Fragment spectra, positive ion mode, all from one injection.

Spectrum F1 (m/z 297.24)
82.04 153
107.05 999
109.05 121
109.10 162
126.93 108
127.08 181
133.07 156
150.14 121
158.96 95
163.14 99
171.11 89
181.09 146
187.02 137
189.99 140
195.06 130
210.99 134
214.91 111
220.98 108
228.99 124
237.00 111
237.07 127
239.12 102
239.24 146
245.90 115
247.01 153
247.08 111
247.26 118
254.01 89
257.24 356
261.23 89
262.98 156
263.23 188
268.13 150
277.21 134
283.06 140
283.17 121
Tentative composition C18H33O3+. Observed at 4.5 min.

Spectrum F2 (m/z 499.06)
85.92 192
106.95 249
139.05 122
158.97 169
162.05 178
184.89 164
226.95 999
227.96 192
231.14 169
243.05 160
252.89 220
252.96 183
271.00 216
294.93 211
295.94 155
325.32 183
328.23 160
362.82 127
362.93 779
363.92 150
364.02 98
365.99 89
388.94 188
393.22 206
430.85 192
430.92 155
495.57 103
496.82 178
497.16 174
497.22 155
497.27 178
Reads as inorganic or metal-containing ion. Observed at 9.1 min.

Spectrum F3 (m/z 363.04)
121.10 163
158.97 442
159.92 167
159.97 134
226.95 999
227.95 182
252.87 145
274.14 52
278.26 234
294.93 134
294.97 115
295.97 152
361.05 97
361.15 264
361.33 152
Reads as inorganic or metal-containing ion. Observed at 9.1 min.

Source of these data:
Species named by the depositors: Homo sapiens
Mass spectrometer: maXis
Study design: Skin swabs from many body sites of two healthy volunteers were analysed by LC-MS/MS to map the molecular composition of the skin surface in 3D. Beauty products used by the subjects and blanks are also included.
Dataset: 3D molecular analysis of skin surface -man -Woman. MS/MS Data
